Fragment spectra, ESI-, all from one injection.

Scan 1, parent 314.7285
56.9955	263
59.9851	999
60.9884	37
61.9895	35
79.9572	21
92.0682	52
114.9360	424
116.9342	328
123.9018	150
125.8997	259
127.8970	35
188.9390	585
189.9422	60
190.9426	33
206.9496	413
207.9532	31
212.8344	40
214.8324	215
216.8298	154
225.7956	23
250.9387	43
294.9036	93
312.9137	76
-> Reads as inorganic or metal-containing ion. (p = 0.80) The spectrum may be mixed. Eluted at 843 s. Collision energy 77.

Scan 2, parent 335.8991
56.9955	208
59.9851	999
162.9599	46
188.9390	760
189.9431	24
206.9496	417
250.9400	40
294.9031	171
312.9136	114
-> Reads as inorganic or metal-containing ion. (p = 0.80). Eluted at 843 s. Collision energy 77.

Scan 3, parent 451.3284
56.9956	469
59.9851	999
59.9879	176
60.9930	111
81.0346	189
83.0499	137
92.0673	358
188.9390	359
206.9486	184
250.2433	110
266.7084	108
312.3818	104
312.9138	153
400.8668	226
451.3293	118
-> No confident match or formula. Eluted at 844 s. Collision energy 77.

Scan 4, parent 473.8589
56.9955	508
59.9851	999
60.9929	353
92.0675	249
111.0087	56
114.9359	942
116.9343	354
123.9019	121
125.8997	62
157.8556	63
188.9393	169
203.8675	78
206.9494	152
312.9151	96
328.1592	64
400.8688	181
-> Reads as inorganic or metal-containing ion. (p = 0.65) The spectrum may be mixed. Eluted at 844 s. Collision energy 77.

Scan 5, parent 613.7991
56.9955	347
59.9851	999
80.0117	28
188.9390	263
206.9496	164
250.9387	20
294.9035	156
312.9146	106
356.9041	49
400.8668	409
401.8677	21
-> Reads as inorganic or metal-containing ion. (p = 0.80). Eluted at 845 s. Collision energy 77.

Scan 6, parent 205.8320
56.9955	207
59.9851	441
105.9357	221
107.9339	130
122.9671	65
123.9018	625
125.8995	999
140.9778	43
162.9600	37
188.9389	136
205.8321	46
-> Reads as inorganic or metal-containing ion. (p = 0.80). Eluted at 846 s. Collision energy 77.

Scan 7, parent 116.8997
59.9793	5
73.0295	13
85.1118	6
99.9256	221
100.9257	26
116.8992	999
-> Reads as inorganic or metal-containing ion. (p = 0.80). Eluted at 846 s. Collision energy 77.

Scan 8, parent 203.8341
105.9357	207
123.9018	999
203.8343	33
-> Reads as inorganic or metal-containing ion. (p = 0.80). Eluted at 846 s. Collision energy 77.

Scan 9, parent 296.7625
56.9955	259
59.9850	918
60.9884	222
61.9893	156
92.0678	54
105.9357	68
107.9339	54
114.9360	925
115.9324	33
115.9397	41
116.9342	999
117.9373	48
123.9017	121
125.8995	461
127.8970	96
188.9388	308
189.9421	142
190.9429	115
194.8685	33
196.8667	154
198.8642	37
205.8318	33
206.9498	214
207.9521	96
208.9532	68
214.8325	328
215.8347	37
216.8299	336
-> Reads as inorganic or metal-containing ion. (p = 0.80). Eluted at 846 s. Collision energy 77.

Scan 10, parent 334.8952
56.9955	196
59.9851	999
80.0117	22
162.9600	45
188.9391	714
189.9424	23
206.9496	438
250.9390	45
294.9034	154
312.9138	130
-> Reads as inorganic or metal-containing ion. (p = 0.80). Eluted at 847 s. Collision energy 77.

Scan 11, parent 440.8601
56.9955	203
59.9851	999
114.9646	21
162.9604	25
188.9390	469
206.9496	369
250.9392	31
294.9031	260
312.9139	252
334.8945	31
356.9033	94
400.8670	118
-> Reads as inorganic or metal-containing ion. (p = 0.80). Eluted at 848 s. Collision energy 77.

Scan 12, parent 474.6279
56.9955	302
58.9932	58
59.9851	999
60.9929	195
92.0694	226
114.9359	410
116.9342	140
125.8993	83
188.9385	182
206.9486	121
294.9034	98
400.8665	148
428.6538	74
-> Reads as inorganic or metal-containing ion. (p = 0.65) The spectrum may be mixed. Eluted at 848 s. Collision energy 77.

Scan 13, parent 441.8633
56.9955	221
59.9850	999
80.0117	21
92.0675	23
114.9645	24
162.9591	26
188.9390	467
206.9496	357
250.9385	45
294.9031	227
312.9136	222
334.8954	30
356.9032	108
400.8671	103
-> Reads as inorganic or metal-containing ion. (p = 0.65). Eluted at 848 s. Collision energy 77.

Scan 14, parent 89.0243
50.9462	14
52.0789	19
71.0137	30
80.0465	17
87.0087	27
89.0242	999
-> Losses from the precursor: H2O to 71.0137. [M-H]- of C3H6O3; a weak lead is Dihydroxyacetone, O=C(CO)CO or something close to it. Eluted at 849 s. Collision energy 77.

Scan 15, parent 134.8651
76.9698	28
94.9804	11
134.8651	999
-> Reads as inorganic or metal-containing ion. (p = 0.80). Eluted at 850 s. Collision energy 77.

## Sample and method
Acquired on: Thermo Q Exactive Orbitrap
Run type: pooled QC
Method: MS/MS negative mode
Run details: material: Cultured cells; chromatography: HILIC; SeQuant ZIC-pHILIC (150 x 4.2 mm, 5 um)
Title: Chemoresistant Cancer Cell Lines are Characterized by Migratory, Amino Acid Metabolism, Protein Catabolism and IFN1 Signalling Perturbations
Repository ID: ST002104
